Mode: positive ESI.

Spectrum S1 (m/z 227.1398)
227.140; 100 = C11H19N2O3+ precursor | 210.133; 8 | 209.129; 15 = C11H17N2O2+ (H2O lost) | 203.977; 2 | 195.112; 4
191.118; 3 = C11H15N2O+ (2 H2O lost) | 181.134; 4 = C10H17N2O+ (CH2O2 lost) | 181.098; 3 = C9H13N2O2+ (C2H6O lost) | 179.082; 5 = C9H11N2O2+ (C2H8O lost) | 167.119; 2 = C9H15N2O+ (C2H4O2 lost)
163.124; 10 = C10H15N2+ (CH2O2 + H2O lost) | 163.087; 4 = C9H11N2O+ (C2H8O2 lost) | 151.087; 2 = C8H11N2O+ (C3H8O2 lost) | 149.108; 7 = C9H13N2+ (C2H6O3 lost) | 135.092; 6 = C8H11N2+ (C3H8O3 lost)
125.071; 6 = C6H9N2O+ | 114.092; 3 = C6H12NO+ | 99.092; 2 = C5H11N2+ | 90.977; 18 | 86.097; 10 = C5H12N+
84.082; 15 = C5H10N+ | 83.061; 2 = C4H7N2+
Result: Tentative composition C11H19N2O3+. Confidence 0.84. It comes off at 30 s.
Possible structures for C11H18N2O3 [M+H]+ (probability): CCC(C)C1C(=O)N2CCCC2C(=O)N1O, p=4% | cyclo(2-Hydroxy-Pro-Leu), CC(C)CC1NC(=O)C2(O)CCCN2C1=O, p=3% | CC(C)CC1N=C(O)C2CCC(O)N2C1=O, p=3% | not listed, p=90%

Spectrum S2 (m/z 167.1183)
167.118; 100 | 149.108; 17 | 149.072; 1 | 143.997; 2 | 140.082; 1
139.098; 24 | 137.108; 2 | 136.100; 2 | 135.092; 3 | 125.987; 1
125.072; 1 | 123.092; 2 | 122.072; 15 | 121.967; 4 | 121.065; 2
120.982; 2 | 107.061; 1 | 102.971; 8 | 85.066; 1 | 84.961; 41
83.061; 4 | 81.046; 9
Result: Tentative composition C9H15N2O+. This ion alone may not settle the call. It comes off at 31 s.

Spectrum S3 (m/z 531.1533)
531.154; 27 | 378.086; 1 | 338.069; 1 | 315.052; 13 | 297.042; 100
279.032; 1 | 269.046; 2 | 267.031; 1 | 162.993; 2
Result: Formula candidates: C18H33N2O12P2+ 0.31; C27H23N4O8+ 0.09. It comes off at 33 s.

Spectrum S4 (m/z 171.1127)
171.113; 100 = C8H15N2O2+ precursor | 153.103; 52 = C8H13N2O+ (H2O lost) | 153.075; 12 | 141.066; 1 | 139.087; 7 = C7H11N2O+ (CH4O lost)
139.073; 3 | 135.092; 1 | 135.064; 4 | 125.108; 12 = C7H13N2+ (CH2O2 lost) | 111.092; 2
99.092; 20 = C5H11N2+ (C3H4O2 lost) | 86.097; 1 | 84.082; 1 | 83.061; 1 | 82.066; 5 = C5H8N+ (C3H7NO2 lost)
Result: Ion C8H15N2O2+, likely [M+H]+ of C8H14N2O2; structure open. Confidence 0.81. It comes off at 34 s.

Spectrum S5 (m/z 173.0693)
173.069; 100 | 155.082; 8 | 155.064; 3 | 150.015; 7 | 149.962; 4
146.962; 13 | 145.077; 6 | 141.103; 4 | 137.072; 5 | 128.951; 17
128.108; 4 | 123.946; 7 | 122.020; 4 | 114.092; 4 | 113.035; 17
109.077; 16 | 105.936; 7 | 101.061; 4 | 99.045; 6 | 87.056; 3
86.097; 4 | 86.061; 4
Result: Ion formula C8H10N2NaO+; adduct and structure open. This ion alone may not settle the call. It comes off at 35 s.

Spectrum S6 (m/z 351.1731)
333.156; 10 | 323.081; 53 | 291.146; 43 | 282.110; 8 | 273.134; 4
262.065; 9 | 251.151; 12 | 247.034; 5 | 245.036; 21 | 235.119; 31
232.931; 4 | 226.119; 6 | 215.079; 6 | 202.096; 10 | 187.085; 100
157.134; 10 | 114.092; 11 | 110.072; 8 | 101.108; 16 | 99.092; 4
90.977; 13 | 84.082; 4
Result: Fragments with one fitting formula: 157.134 C8H17N2O+, 114.092 C6H12NO+, 110.072 C5H8N3+, 101.108 C5H13N2+. It comes off at 37 s.

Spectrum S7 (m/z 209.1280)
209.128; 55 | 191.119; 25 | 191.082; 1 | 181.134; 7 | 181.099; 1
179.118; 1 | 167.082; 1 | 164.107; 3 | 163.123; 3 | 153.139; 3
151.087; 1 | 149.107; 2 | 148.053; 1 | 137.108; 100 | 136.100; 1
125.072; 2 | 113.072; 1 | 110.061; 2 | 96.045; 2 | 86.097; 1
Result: Precursor loses H2O to 191.119. Fragments with one fitting formula: 137.108 C8H13N2+. It comes off at 37 s.

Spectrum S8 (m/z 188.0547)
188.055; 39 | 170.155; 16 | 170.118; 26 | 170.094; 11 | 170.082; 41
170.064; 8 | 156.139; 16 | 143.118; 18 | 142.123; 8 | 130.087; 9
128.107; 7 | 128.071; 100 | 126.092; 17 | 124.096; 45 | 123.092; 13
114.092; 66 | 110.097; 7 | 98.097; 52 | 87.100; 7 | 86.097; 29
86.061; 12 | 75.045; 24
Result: Fragments with one fitting formula: 128.071 C6H10NO2+, 86.061 C4H8NO+, 75.045 C3H7O2+. It comes off at 38 s.

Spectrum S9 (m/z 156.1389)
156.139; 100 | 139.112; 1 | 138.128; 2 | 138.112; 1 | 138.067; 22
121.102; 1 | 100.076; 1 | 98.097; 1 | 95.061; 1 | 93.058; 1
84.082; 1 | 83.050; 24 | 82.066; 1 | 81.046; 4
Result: Ion formula C9H18NO+; adduct and structure open. It comes off at 38 s.

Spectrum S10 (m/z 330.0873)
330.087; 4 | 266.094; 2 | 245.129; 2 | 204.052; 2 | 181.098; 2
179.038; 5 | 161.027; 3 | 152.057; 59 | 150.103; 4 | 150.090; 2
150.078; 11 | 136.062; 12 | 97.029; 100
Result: Formula candidates: C11H16N5O5S+ 0.10. Fragments with one fitting formula: 150.078 C6H8N5+, 136.062 C5H6N5+, 97.029 C5H5O2+. It comes off at 39 s.

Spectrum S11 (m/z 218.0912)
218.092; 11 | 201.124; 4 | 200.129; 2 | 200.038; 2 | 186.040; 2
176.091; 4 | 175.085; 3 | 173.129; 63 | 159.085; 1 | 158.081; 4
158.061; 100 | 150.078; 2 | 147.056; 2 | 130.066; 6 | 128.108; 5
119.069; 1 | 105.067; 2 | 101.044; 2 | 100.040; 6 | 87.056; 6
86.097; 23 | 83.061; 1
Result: Fragments with one fitting formula: 130.066 C9H8N+, 100.040 C4H6NO2+, 87.056 C3H7N2O+, 86.097 C5H12N+. It comes off at 40 s.

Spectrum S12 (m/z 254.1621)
254.162; 100 = C11H20N5O2+ precursor | 237.135; 6 = C11H17N4O2+ (NH3 lost) | 220.109; 4 | 212.140; 2 | 209.142; 1
195.114; 60 = C10H15N2O2+ (CH5N3 lost) | 194.130; 44 = C10H16N3O+ (CH4N2O lost) | 185.104; 1 | 167.119; 11 = C9H15N2O+ (C2H5N3O lost) | 166.134; 4 = C9H16N3+ (C2H4N2O2 lost)
125.072; 3 = C6H9N2O+ | 98.061; 2 = C5H8NO+ | 97.077; 1
Result: Tentatively Verpacamide A, NC(N)=NCCCC1NC(=O)C2CCCN2C1=O or a related isomer (C11H19N5O2, [M+H]+). Class: Carboxylic acids and derivatives. Confidence 0.60. It comes off at 40 s.
Possible structures for C11H19N5O2 [M+H]+ (probability): Verpacamide A, NC(N)=NCCCC1NC(=O)C2CCCN2C1=O, p=60% | not listed, p=40%

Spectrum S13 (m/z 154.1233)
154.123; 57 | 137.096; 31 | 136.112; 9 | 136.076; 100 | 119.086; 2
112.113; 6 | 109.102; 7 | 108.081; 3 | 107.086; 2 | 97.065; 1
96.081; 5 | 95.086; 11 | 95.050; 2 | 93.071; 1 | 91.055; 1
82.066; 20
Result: Ion formula C9H16NO+; adduct and structure open. It comes off at 40 s.

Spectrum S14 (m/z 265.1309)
265.131; 21 = C12H17N4O3+ precursor | 233.104; 100 = C11H13N4O2+ (CH4O lost) | 220.109; 1 | 205.109; 25 = C10H13N4O+ (C2H4O2 lost) | 201.019; 1
189.114; 1 | 177.114; 7 | 160.088; 1 | 151.051; 4 | 140.082; 1
136.051; 10 = C6H6N3O+ | 130.087; 2 | 125.072; 3 | 120.056; 2 | 115.087; 1
113.072; 3 | 110.072; 2 | 108.056; 5 = C5H6N3+ | 84.082; 2 | 81.046; 1
Result: Ion C12H17N4O3+, likely [M+H]+ of C12H16N4O3; structure open. Confidence 0.73. It comes off at 40 s.
Possible structures for C12H16N4O3 [M+H]+ (probability): COC(=O)C1(Cc2ccc(N)nn2)CCCNC1=O, p=10% | not listed, p=90%

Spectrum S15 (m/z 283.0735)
283.073; 100 = C10H16N2NaO4S+ precursor | 265.063; 18 = C10H14N2NaO3S+ (H2O lost) | 251.112; 1 | 237.067; 2 | 219.074; 36
208.107; 2 | 201.064; 16 | 192.051; 4 = C7H9N2NaO3+• | 191.056; 1 | 191.026; 1
175.085; 2 = C8H12N2NaO+ | 174.077; 1 | 173.069; 4 = C8H10N2NaO+ | 170.093; 2 | 163.062; 2
153.103; 2 = C8H13N2O+ | 148.061; 1 | 142.030; 2 | 137.064; 3 = C5H13O2S+ | 137.056; 1
136.062; 4 | 136.036; 1
Result: Tentative composition C10H16N2NaO4S+. Confidence 0.60. It comes off at 41 s.

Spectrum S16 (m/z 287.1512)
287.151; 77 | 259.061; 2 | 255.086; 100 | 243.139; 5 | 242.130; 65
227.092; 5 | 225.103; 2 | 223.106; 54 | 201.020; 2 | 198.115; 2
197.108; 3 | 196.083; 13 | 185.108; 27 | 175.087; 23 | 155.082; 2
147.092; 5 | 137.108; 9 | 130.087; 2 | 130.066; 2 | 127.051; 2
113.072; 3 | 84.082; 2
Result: Precursor loses CH3NO to 242.130. Fragments with one fitting formula: 137.108 C8H13N2+. It comes off at 42 s.

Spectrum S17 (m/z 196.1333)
196.133; 49 = C11H18NO2+ precursor | 178.123; 100 = C11H16NO+ (H2O lost) | 160.113; 11 = C11H14N+ (2 H2O lost) | 155.082; 39 | 153.102; 1
151.087; 1 | 148.113; 2 | 145.089; 2 | 138.092; 2 | 137.108; 5
136.076; 2 | 136.051; 1 | 134.097; 1 | 127.087; 2 | 121.089; 11 = C8H11N+•
121.066; 5 = C8H9O+ (C3H9NO lost) | 115.087; 2 | 97.077; 1
Result: Tentative composition C11H18NO2+. Confidence 0.88. It comes off at 43 s.

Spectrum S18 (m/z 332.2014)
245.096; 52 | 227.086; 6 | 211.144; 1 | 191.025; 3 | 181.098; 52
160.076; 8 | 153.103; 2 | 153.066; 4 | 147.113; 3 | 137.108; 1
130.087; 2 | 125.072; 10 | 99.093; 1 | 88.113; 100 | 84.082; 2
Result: Formula candidates: C15H30N3O3S+ 0.69. If right, neutral C15H29N3O3S, [M+H]+. Under C15H30N3O3S+: assigned ions: 245.096 C10H17N2O3S+, 181.098 C9H13N2O2+, 160.076 C10H10NO+, 153.066 C7H9N2O2+, 125.072 C6H9N2O+, 88.113 C5H14N+. It comes off at 48 s.

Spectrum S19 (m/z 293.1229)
293.123; 20 = C11H18N4NaO4+ precursor | 261.097; 100 = C10H14N4NaO3+ (CH4O lost) | 183.075; 5 = C6H12N2NaO3+ | 166.048; 6 = C6H9NNaO3+ | 118.038; 1
95.061; 14 = C5H7N2+
Result: Ion C11H18N4NaO4+, likely [M+Na]+ of C11H18N4O4; structure open. Confidence 0.83. It comes off at 49 s.
Possible structures for C11H18N4O4 [M+Na]+ (probability): Morinidazole (R enantiomer), Cc1ncc([N+](=O)[O-])n1CC(O)CN1CCOCC1, p=13% | not listed, p=87%

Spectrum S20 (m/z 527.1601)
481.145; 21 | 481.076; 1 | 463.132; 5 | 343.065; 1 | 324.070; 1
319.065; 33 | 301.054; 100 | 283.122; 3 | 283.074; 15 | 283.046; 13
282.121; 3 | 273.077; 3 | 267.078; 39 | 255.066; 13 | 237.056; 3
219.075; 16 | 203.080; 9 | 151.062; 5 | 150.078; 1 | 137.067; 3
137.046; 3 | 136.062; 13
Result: Fragments with one fitting formula: 151.062 C6H7N4O+, 136.062 C5H6N5+. It comes off at 50 s.

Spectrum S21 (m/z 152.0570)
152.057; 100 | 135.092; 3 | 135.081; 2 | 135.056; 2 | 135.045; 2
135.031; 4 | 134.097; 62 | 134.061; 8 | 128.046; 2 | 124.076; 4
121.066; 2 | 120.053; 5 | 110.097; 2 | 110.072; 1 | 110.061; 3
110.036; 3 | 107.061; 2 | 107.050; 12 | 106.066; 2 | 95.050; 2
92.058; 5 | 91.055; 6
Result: Tentative composition C5H6N5O+. This spectrum alone may not be enough to confirm it. It comes off at 51 s.

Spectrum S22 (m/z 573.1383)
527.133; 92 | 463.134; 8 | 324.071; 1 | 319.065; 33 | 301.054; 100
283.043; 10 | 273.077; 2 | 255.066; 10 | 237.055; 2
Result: Formula candidates: C27H29N2O8S2+ 0.45. Precursor loses CH2O2 to 527.133. It comes off at 52 s.

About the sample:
The study covers: Epicoccum, Bacillus
Acquired on: Q Exactive
Preparation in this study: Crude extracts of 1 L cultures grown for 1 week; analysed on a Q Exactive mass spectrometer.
Study design: Crude extracts of fungal and bacterial strains isolated from citrus trees under high citrus greening (HLB) pressure were profiled by LC-MS. All strains inhibited Liberibacter crescens in vitro. The design has no replicated comparison groups.
Sample: time: 1 week; material: crude extract of culture
Data set: Florida Citrus Strains crude extracts - 02212020
Keywords: citrus
Repository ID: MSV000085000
